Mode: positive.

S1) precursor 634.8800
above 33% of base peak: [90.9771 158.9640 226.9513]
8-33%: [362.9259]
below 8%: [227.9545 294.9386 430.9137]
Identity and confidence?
Reads as inorganic or metal-containing ion. Confidence 0.80. It comes off at 462 s.

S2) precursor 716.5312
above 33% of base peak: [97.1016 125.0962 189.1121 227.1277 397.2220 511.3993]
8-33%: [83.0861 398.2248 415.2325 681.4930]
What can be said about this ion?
Best ion formula, uncertain: C39H74NO10+. It comes off at 367 s.
Fragment ions: 83.0861 = C6H11+; 97.1016 = C7H13+; 125.0962 = C8H13O+; 189.1121 = C9H17O4+; 227.1277 = C12H19O4+; 415.2325 = C21H35O8+; 511.3993 = C30H55O6+; 681.4930 = C39H69O9+ (H2O + NH3 lost)

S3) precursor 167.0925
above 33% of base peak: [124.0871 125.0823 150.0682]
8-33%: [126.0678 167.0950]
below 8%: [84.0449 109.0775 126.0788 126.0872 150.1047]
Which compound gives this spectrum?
Ion C7H11N4O+, likely [M+H]+ of C7H10N4O; structure open. A better scan would help confirm this. Confidence 0.83. It comes off at 383 s.
Fragment ions: 84.0449 = C4H6NO+ (C3H5N3 lost); 124.0871 = C6H10N3+ (HNCO lost); 125.0823 = C5H9N4+ (C2H2O lost); 167.0950 = C7H11N4O+ (precursor)
Candidates for C7H10N4O [M+H]+, with the chance of each: N-(2-amino-6-methylpyrimidin-4-yl)acetamide, CC(=O)Nc1cc(C)nc(N)n1: 5%; CC(=O)Nc1nnc(C)c(C)n1 (in silico): 5%; none of these: 90%

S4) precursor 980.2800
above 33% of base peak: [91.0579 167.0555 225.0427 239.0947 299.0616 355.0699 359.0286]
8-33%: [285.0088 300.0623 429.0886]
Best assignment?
Reads as siloxane background ion. Confidence 0.95. It comes off at 375 s.

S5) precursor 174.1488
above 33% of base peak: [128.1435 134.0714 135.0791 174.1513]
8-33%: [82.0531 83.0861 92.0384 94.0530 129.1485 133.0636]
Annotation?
Losses from the precursor: CH2O2 to 128.1435, C3H9NO2 to 83.0861. Small ions: 128.1435 C8H18N+, 83.0861 C6H11+. It comes off at 395 s.

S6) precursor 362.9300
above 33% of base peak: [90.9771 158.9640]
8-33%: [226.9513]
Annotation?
Likely salt cluster ion: C2H9O10SNa6+. Confidence 0.97. It comes off at 449 s.

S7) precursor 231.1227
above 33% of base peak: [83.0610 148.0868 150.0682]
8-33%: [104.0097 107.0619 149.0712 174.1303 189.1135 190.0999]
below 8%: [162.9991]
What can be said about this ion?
Losses from the precursor: C2H2O to 189.1135. Small ions: 148.0868 C8H10N3+, 83.0610 C4H7N2+. It comes off at 419 s.

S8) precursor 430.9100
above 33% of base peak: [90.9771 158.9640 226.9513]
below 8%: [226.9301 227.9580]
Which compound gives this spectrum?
Reads as inorganic or metal-containing ion. Confidence 0.80. It comes off at 447 s.

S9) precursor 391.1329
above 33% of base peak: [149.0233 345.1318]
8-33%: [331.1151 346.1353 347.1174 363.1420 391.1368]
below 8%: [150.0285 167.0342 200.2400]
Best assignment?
Formula candidates: C15H23N2O10+ (score 0.08, explains 67%). It comes off at 405 s.

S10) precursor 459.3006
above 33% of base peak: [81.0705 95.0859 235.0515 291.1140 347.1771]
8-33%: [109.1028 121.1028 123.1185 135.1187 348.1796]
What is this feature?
[M+H]+ of C30H38N2O2; a weak lead is Elacestrant, CCNCCc1ccc(CN(CC)c2cc(OC)ccc2C2CCc3cc(O)ccc3C2)cc1 or something close to it. This ion alone may not settle the call. Confidence 0.51. It comes off at 361 s.
Fragment ions: 81.0705 = C6H9+; 95.0859 = C7H11+; 291.1140 = C18H15N2O2+ (C12H24 lost); 347.1771 = C22H23N2O2+ (C8H16 lost)

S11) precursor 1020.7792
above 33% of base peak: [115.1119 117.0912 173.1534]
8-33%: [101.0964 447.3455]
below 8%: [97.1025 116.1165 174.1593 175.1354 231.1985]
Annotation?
Best ion formula, uncertain: C52H110NO17+. Confidence 0.64. It comes off at 362 s.
Fragment ions: 101.0964 = C6H13O+; 115.1119 = C7H15O+; 117.0912 = C6H13O2+; 173.1534 = C10H21O2+; 447.3455 = C28H47O4+
Candidates for C52H106O17 [M+NH4]+, with the chance of each: CCCCOCC(C)OCC(C)OCC(C)OCC(C)OCC(C)OCC(C)OCC(C)OCC(C)OCC(C)OCC(C)OCC(C)OCC(C)OCC(C)OCC(C)OCC(C)OCC(C)O: 48%; none of these: 52%

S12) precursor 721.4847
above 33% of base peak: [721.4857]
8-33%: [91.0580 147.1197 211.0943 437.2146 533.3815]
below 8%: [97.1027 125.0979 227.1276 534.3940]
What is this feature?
The ion is C39H70NaO10+. This ion alone may not settle the call. It comes off at 367 s.

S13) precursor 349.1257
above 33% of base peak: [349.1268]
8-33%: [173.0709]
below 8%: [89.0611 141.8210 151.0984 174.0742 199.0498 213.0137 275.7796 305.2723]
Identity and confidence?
No annotation. It comes off at 459 s.

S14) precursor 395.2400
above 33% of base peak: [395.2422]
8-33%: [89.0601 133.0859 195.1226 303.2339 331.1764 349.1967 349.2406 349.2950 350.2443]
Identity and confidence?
Small ions: 89.0601 C4H9O2+. Commonly read as 89.0601 (polyethylene glycol unit), though other structures fit. It comes off at 400 s.

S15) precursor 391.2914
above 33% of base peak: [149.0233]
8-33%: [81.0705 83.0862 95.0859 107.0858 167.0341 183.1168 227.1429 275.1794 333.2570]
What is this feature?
Small ions: 107.0858 C8H11+, 95.0859 C7H11+, 83.0862 C6H11+, 81.0705 C6H9+. It comes off at 370 s.

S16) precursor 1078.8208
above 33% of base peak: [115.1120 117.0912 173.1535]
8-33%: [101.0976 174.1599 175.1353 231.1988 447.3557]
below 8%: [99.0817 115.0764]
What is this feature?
Small ions: 174.1599 C8H20N3O+, 115.0764 C6H11O2+. It comes off at 369 s.

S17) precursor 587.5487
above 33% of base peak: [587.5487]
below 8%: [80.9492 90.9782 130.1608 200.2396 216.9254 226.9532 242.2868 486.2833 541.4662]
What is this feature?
Reads as inorganic or metal-containing ion. A better scan would help confirm this. Confidence 0.78. It comes off at 434 s.

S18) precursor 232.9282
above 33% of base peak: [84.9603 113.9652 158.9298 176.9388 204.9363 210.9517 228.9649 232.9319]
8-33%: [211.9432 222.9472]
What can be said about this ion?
Reads as inorganic or metal-containing ion. A better scan would help confirm this. Confidence 0.78. It comes off at 507 s.

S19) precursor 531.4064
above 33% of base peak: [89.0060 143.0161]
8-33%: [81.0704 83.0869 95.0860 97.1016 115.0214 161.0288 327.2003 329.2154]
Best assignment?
Best ion formula, uncertain: C30H59O5S+. Confidence 0.67. It comes off at 373 s.
Fragment ions: 81.0704 = C6H9+; 89.0060 = C3H5OS+; 95.0860 = C7H11+; 97.1016 = C7H13+; 115.0214 = C5H7OS+; 143.0161 = C6H7O2S+; 329.2154 = C18H33O3S+

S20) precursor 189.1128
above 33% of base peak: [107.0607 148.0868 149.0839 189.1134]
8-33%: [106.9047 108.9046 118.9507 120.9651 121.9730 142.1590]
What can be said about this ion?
Best ion formula, uncertain: C10H13N4+. A better scan would help confirm this. Confidence 0.86. It comes off at 401 s.
Fragment ions: 107.0607 = C6H7N2+ (C4H6N2 lost); 148.0868 = C8H10N3+ (C2H3N lost); 189.1134 = C10H13N4+ (precursor)

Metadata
Species named by the depositors: Homo sapiens
Mass spectrometer: Q Exactive
Preparation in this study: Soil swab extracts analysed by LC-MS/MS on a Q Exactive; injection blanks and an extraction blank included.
Setting: pine forest
Health: post rupture
Time: 10 days since placement
Material: soil beneath corpse left hip
Treatment: corpse decomposition
Study: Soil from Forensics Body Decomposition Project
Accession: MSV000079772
